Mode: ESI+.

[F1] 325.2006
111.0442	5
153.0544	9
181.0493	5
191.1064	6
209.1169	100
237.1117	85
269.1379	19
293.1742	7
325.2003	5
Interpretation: C18H29O5+; most likely C18H28O5 as [M+H]+. No structure assigned. Observed at 605 s.

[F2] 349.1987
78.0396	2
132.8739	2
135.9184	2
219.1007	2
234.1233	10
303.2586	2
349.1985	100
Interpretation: C18H30NaO5+; most likely C18H30O5 as [M+Na]+. No structure assigned. This ion alone may not settle the call. Estimated probability 0.85. Observed at 592 s.

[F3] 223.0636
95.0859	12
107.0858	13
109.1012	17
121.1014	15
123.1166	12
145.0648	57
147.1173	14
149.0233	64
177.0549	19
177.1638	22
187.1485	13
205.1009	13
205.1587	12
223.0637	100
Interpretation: Fragments with one fitting formula: 145.0648 C10H9O+, 107.0858 C8H11+, 95.0859 C7H11+. Observed at 596 s.

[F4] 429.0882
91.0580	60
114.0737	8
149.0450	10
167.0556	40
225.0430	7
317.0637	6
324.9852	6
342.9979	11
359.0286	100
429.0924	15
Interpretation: Reads as siloxane background ion. Estimated probability 0.95. Observed at 615 s.

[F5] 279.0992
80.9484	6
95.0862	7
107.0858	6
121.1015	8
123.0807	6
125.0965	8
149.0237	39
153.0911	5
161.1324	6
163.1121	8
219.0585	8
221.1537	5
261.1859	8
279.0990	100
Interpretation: Fragments with one fitting formula: 125.0965 C8H13O+, 123.0807 C8H11O+, 121.1015 C9H13+, 107.0858 C8H11+, 95.0862 C7H11+. Candidate ion formulas, none certain: C11H20O6P+ (57% of fragment height). Observed at 588 s.

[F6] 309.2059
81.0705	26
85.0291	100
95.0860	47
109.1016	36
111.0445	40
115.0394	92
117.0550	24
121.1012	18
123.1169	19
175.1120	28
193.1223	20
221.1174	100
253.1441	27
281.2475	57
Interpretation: C18H29O4+; most likely C18H28O4 as [M+H]+. No structure assigned. Estimated probability 0.76. Observed at 618 s.
Peaks:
- m/z 253.1441 C14H21O4+ loss of C4H8
- m/z 221.1174 C13H17O3+ loss of C5H12O
- m/z 193.1223 C12H17O2+
- m/z 175.1120 C12H15O+
- m/z 123.1169 C9H15+
- m/z 121.1012 C9H13+
- m/z 117.0550 C5H9O3+
- m/z 115.0394 C5H7O3+
- m/z 111.0445 C6H7O2+
- m/z 109.1016 C8H13+
- m/z 95.0860 C7H11+
- m/z 85.0291 C4H5O2+
- m/z 81.0705 C6H9+

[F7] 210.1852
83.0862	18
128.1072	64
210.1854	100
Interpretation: C13H24NO+; most likely C13H23NO as [M+H]+. No structure assigned. Estimated probability 0.97. Observed at 587 s.
Chance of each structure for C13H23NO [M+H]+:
- N,N-dicyclohexylformamide, O=CN(C1CCCCC1)C1CCCCC1 0.40
- N-cyclohexylcyclohexanecarboxamide, O=C(NC1CCCCC1)C1CCCCC1 0.07
- not listed 0.53
Peaks:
- m/z 210.1854 C13H24NO+ precursor
- m/z 128.1072 C7H14NO+ loss of C6H10
- m/z 83.0862 C6H11+

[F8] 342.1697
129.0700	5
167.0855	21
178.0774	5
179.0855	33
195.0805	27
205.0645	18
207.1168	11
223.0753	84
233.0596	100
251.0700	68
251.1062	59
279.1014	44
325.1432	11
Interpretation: C20H24NO4+; most likely C20H20O4 as [M+NH4]+. No structure assigned. Observed at 617 s.

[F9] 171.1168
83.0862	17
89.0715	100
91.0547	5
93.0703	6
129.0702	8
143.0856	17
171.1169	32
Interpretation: Ion formula probably C13H15+. Observed at 610 s.

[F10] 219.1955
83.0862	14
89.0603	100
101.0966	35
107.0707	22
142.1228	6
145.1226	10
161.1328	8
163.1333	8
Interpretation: Tentatively 1-[2-(2-butoxyethoxy)ethoxy]butane, CCCCOCCOCCOCCCC or a related isomer (C12H26O3, [M+H]+). Estimated probability 0.51. Observed at 595 s.
Peaks:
- m/z 163.1333 C8H19O3+ loss of C4H8
- m/z 145.1226 C8H17O2+ loss of C4H10O
- m/z 107.0707 C4H11O3+
- m/z 101.0966 C6H13O+
- m/z 83.0862 C6H11+

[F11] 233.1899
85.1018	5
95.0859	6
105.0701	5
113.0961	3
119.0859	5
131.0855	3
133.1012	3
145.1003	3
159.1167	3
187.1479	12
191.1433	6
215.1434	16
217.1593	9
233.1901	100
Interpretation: C16H25O+; most likely C16H24O as [M+H]+. No structure assigned. Estimated probability 0.82. Observed at 596 s.
Peaks:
- m/z 233.1901 C16H25O+ precursor
- m/z 217.1593 C15H21O+ loss of CH4
- m/z 191.1433 C13H19O+ loss of C3H6
- m/z 187.1479 C14H19+ loss of C2H6O
- m/z 159.1167 C12H15+ loss of C4H10O
- m/z 133.1012 C10H13+
- m/z 131.0855 C10H11+
- m/z 119.0859 C9H11+
- m/z 113.0961 C7H13O+
- m/z 105.0701 C8H9+
- m/z 95.0859 C7H11+
- m/z 85.1018 C6H13+

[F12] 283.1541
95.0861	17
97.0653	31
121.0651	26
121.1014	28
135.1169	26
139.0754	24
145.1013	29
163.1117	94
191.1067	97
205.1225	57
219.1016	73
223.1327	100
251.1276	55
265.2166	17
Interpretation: C15H23O5+; most likely C15H22O5 as [M+H]+. No structure assigned. Estimated probability 0.89. Observed at 601 s.
Peaks:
- m/z 251.1276 C14H19O4+ loss of CH4O
- m/z 223.1327 C13H19O3+ loss of C2H4O2
- m/z 219.1016 C13H15O3+ loss of C2H8O2
- m/z 205.1225 C13H17O2+ loss of C2H6O3
- m/z 191.1067 C12H15O2+ loss of C3H8O3
- m/z 163.1117 C11H15O+
- m/z 145.1013 C11H13+
- m/z 139.0754 C8H11O2+
- m/z 135.1169 C10H15+
- m/z 121.1014 C9H13+
- m/z 121.0651 C8H9O+
- m/z 97.0653 C6H9O+
- m/z 95.0861 C7H11+

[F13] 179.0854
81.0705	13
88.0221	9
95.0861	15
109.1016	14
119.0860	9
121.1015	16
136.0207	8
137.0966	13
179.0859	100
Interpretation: The ion is C14H11+. A better scan would help confirm this. Observed at 619 s.

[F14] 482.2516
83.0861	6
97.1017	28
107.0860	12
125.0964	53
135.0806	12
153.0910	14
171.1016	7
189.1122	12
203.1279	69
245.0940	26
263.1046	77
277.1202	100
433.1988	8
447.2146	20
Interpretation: Ion formula probably C22H41ClNO8+. Estimated probability 0.53. Observed at 610 s.
Peaks:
- m/z 447.2146 C22H36ClO7+ loss of H2O + NH3
- m/z 433.1988 C21H34ClO7+ loss of CH7NO
- m/z 277.1202 C13H22ClO4+
- m/z 263.1046 C12H20ClO4+
- m/z 245.0940 C12H18ClO3+
- m/z 203.1279 C10H19O4+
- m/z 189.1122 C9H17O4+
- m/z 171.1016 C9H15O3+
- m/z 153.0910 C9H13O2+
- m/z 135.0806 C9H11O+
- m/z 125.0964 C8H13O+
- m/z 107.0860 C8H11+
- m/z 97.1017 C7H13+
- m/z 83.0861 C6H11+

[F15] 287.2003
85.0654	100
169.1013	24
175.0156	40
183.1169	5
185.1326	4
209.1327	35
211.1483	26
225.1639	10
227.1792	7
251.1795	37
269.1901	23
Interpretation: C19H27O2+; most likely C19H26O2 as [M+H]+. No structure assigned. Estimated probability 0.86. Observed at 613 s.
Chance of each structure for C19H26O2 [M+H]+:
- CC12CCC3C(=CC=C4CC(O)CCC43C)C1CCC2=O 0.07
- 19-Nor-4-hydroxyabieta-8,11,13-trien-7-one, CC(C)c1ccc2c(c1)C(=O)CC1C(C)(O)CCCC21C 0.04
- not listed 0.89
Peaks:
- m/z 269.1901 C19H25O+ loss of H2O
- m/z 251.1795 C19H23+ loss of 2 H2O
- m/z 227.1792 C17H23+ loss of C2H4O2
- m/z 225.1639 C17H21+ loss of C2H6O2
- m/z 211.1483 C16H19+ loss of C3H8O2
- m/z 209.1327 C16H17+ loss of C3H10O2
- m/z 185.1326 C14H17+
- m/z 183.1169 C14H15+
- m/z 169.1013 C13H13+
- m/z 85.0654 C5H9O+

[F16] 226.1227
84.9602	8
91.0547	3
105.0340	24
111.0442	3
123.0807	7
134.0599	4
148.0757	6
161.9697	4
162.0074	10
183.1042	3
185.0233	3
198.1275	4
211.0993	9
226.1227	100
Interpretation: C15H16NO+; most likely C15H15NO as [M+H]+. No structure assigned. Class: Benzene and substituted derivatives. Estimated probability 0.78. Observed at 581 s.
Peaks:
- m/z 226.1227 C15H16NO+ precursor
- m/z 211.0993 C14H13NO+•
- m/z 198.1275 C14H16N+ loss of CO
- m/z 183.1042 C13H13N+•
- m/z 148.0757 C9H10NO+ loss of C6H6
- m/z 134.0599 C8H8NO+ loss of C7H8
- m/z 123.0807 C8H11O+
- m/z 105.0340 C7H5O+
- m/z 91.0547 C7H7+

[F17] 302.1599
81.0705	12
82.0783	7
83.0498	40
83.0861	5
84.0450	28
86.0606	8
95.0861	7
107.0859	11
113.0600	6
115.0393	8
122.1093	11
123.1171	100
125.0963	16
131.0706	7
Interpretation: Ion formula probably C14H24NO6+. Estimated probability 0.53. Observed at 584 s.
Peaks:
- m/z 131.0706 C6H11O3+
- m/z 125.0963 C8H13O+
- m/z 123.1171 C9H15+
- m/z 115.0393 C5H7O3+
- m/z 113.0600 C6H9O2+
- m/z 107.0859 C8H11+
- m/z 95.0861 C7H11+
- m/z 86.0606 C4H8NO+
- m/z 84.0450 C4H6NO+
- m/z 83.0861 C6H11+
- m/z 83.0498 C5H7O+
- m/z 81.0705 C6H9+

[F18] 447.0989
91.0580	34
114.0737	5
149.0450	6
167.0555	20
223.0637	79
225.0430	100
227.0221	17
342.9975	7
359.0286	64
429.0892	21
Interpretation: Reads as siloxane background ion. Estimated probability 0.95. Observed at 615 s.

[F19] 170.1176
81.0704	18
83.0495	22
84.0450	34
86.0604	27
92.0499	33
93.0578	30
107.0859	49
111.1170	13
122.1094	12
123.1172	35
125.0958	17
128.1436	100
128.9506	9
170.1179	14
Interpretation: C9H16NO2+; most likely C9H15NO2 as [M+H]+. No structure assigned. Estimated probability 0.75. Observed at 584 s.
Peaks:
- m/z 170.1179 C9H16NO2+ precursor
- m/z 125.0958 C8H13O+ loss of CH3NO
- m/z 111.1170 C8H15+ loss of CHNO2
- m/z 107.0859 C8H11+ loss of CH5NO2
- m/z 93.0578 C6H7N+•
- m/z 92.0499 C6H6N+ loss of C3H10O2
- m/z 86.0604 C4H8NO+ loss of C5H8O
- m/z 84.0450 C4H6NO+ loss of C5H10O
- m/z 83.0495 C5H7O+ loss of C4H9NO
- m/z 81.0704 C6H9+ loss of C3H7NO2

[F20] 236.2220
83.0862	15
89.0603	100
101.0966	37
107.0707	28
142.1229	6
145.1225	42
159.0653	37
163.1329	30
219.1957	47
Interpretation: Likely 1-[2-(2-butoxyethoxy)ethoxy]butane, CCCCOCCOCCOCCCC (C12H26O3, [M+NH4]+). Estimated probability 0.80. Observed at 595 s.
Chance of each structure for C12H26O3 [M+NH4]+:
- 1-[2-(2-butoxyethoxy)ethoxy]butane, CCCCOCCOCCOCCCC 0.80
- not listed 0.20
Peaks:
- m/z 219.1957 C12H27O3+ loss of NH3
- m/z 163.1329 C8H19O3+ loss of C4H11N
- m/z 107.0707 C4H11O3+
- m/z 101.0966 C6H13O+
- m/z 83.0862 C6H11+

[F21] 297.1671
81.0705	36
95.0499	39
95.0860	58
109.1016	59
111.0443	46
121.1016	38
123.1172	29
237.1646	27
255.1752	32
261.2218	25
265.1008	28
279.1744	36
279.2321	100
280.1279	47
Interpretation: C14H26NaO5+; most likely C14H26O5 as [M+Na]+. No structure assigned. This ion alone may not settle the call. Estimated probability 0.79. Observed at 624 s.
Peaks:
- m/z 123.1172 C9H15+
- m/z 121.1016 C9H13+
- m/z 111.0443 C6H7O2+
- m/z 109.1016 C8H13+
- m/z 95.0860 C7H11+
- m/z 95.0499 C6H7O+
- m/z 81.0705 C6H9+

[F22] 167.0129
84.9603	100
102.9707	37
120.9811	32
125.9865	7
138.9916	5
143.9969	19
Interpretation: Reads as inorganic or metal-containing ion. Estimated probability 0.80. Observed at 585 s.

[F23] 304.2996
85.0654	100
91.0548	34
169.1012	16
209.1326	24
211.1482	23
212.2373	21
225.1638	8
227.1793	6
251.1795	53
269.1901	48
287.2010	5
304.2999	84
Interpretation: [M]+ of C21H38N: Benzododecinium, CCCCCCCCCCCC[N+](C)(C)Cc1ccccc1, or an isomer much like it. Some main peaks are unassigned, so the spectrum may be mixed. Observed at 613 s.

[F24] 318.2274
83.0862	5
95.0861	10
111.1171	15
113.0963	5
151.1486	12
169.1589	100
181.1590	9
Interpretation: C16H32NO5+; most likely C16H28O5 as [M+NH4]+. No structure assigned. Estimated probability 0.88. Observed at 595 s.
Peaks:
- m/z 181.1590 C12H21O+
- m/z 169.1589 C11H21O+
- m/z 151.1486 C11H19+
- m/z 113.0963 C7H13O+
- m/z 111.1171 C8H15+
- m/z 95.0861 C7H11+
- m/z 83.0862 C6H11+

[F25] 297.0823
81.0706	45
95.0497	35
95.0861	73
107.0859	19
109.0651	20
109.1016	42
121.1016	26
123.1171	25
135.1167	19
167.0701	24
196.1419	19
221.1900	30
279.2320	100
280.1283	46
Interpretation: Fragments with one fitting formula: 95.0861 C7H11+, 95.0497 C6H7O+, 81.0706 C6H9+. Observed at 632 s.

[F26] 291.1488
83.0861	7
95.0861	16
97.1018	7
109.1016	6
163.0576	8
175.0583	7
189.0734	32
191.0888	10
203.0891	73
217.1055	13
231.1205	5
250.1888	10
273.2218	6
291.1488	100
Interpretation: Fragments with one fitting formula: 109.1016 C8H13+, 97.1018 C7H13+, 95.0861 C7H11+, 83.0861 C6H11+. Observed at 617 s.

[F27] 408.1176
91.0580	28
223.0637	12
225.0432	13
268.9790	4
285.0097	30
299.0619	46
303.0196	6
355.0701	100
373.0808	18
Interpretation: Reads as siloxane background ion. Estimated probability 0.95. Observed at 580 s.

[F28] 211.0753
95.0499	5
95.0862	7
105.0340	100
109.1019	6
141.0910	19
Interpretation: C14H11O2+; most likely C14H10O2 as [M+H]+. No structure assigned. Estimated probability 0.73. Observed at 589 s.
Chance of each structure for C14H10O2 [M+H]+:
- Benzil, O=C(C(=O)c1ccccc1)c1ccccc1 0.38
- not listed 0.62
Peaks:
- m/z 105.0340 C7H5O+
- m/z 95.0499 C6H7O+

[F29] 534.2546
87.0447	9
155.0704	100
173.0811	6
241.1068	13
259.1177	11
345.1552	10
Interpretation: Tentatively CC1CC(=O)OC(C)CC(=O)OC(C)CC(=O)OC(C)CC(=O)OC(C)CC(=O)OC(C)CC(=O)O1 (C24H36O12, [M+NH4]+). Estimated probability 0.61. Observed at 589 s.
Chance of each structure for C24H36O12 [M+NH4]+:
- CC1CC(=O)OC(C)CC(=O)OC(C)CC(=O)OC(C)CC(=O)OC(C)CC(=O)OC(C)CC(=O)O1 0.61
- CCC1OC(=O)C(CC)OC(=O)C(CC)OC(=O)C(CC)OC(=O)C(CC)OC(=O)C(CC)OC1=O 0.09
- not listed 0.30
Peaks:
- m/z 345.1552 C16H25O8+
- m/z 259.1177 C12H19O6+
- m/z 241.1068 C12H17O5+
- m/z 173.0811 C8H13O4+
- m/z 155.0704 C8H11O3+
- m/z 87.0447 C4H7O2+

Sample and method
Source given for the study: environmental samples
Mass spectrometer: Q Exactive
Setting: surface seawater, pier
Material: seawater dissolved organic matter
Method: acidic mobile phase
Project: 2D-DOM I
